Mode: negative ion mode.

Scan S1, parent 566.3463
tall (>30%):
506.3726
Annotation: Tentative composition C27H53NO9P-. A better scan would help confirm this. Elutes at 5384 s. Energy setting: 35.

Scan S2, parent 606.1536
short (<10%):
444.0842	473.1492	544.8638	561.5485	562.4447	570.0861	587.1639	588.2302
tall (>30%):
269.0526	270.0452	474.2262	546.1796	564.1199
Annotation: Tentative composition C28H29O15-. The selected precursor is its M+1 isotope peak. Elutes at 5385 s. Energy setting: 35.

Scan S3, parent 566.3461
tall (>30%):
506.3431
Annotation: Tentative composition C27H53NO9P-. A better scan would help confirm this. Elutes at 5387 s. Energy setting: 35.

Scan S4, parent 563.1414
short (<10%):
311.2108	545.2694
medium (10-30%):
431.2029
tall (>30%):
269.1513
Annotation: Composition C26H27O14-; not identified further. A better scan would help confirm this. Some main peaks are unassigned, so the spectrum may be mixed. Elutes at 5394 s. Energy setting: 35.

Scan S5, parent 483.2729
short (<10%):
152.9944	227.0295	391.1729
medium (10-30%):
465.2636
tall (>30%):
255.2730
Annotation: Tentative composition C22H44O9P-. Some main peaks are unassigned, so the spectrum may be mixed. Elutes at 5396 s. Energy setting: 35.

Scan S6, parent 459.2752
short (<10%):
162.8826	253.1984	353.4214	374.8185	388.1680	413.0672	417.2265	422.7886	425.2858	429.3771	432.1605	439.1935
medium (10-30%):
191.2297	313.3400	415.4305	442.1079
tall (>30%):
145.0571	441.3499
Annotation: Tentative composition C27H39O6-. A better scan would help confirm this. Some main peaks are unassigned, so the spectrum may be mixed. Elutes at 5400 s. Energy setting: 35.

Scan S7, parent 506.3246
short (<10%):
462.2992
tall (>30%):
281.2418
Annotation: Tentative composition C25H49NO7P-. Another ion of the same compound would help confirm this. Elutes at 5405 s. Energy setting: 35.

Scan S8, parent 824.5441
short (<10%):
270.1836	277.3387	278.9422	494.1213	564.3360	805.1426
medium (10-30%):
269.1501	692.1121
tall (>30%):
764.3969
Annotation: Tentative composition C45H79NO10P-. A better scan would help confirm this. Some main peaks are unassigned, so the spectrum may be mixed. Elutes at 5408 s. Energy setting: 35.

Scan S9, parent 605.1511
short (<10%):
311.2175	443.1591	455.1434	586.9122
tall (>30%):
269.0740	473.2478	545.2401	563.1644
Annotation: Tentative composition C28H29O15-. A better scan would help confirm this. Some main peaks are unassigned, so the spectrum may be mixed. Elutes at 5410 s. Energy setting: 35.

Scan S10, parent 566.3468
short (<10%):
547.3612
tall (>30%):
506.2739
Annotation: Tentative composition C27H53NO9P-. A better scan would help confirm this. Some main peaks are unassigned, so the spectrum may be mixed. Elutes at 5419 s. Energy setting: 35.

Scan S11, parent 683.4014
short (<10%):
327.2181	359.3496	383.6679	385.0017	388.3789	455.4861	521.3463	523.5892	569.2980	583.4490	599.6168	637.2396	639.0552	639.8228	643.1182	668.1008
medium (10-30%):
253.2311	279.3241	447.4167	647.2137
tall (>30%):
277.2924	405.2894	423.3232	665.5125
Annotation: Tentative composition C36H59O12-. A better scan would help confirm this. Elutes at 5420 s. Energy setting: 35.

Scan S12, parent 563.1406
short (<10%):
413.3295	543.0120	545.4626
medium (10-30%):
431.2170
tall (>30%):
269.0010 [C3H9O14-]
Annotation: Tentative composition C26H27O14-. The spectrum may be mixed. Elutes at 5429 s. Energy setting: 35.

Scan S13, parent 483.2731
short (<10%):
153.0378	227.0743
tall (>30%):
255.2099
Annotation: Tentative composition C22H44O9P-. A better scan would help confirm this. Elutes at 5431 s. Energy setting: 35.

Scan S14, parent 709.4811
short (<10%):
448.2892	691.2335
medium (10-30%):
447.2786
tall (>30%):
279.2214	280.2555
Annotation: Tentative composition C40H70O8P-. A better scan would help confirm this. Some main peaks are unassigned, so the spectrum may be mixed. Elutes at 5432 s. Energy setting: 35.

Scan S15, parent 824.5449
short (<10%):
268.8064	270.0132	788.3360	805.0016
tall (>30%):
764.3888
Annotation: Tentative composition C45H79NO10P-. Some main peaks are unassigned, so the spectrum may be mixed. Elutes at 5444 s. Energy setting: 35.

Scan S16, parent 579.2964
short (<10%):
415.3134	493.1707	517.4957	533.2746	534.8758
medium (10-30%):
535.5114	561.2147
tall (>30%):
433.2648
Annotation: Tentative composition C34H43O8-. Some main peaks are unassigned, so the spectrum may be mixed. Elutes at 5444 s. Energy setting: 35.

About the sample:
Listed for the study as a whole: Petroselinum crispum, blank sample
Acquired on: LTQ-FT (Thermo Fisher Scientific)
This injection: treatment: greenhouse grown; tissue: shoot; cultivar: Paramount
Title: LC-MS analysis of parsley
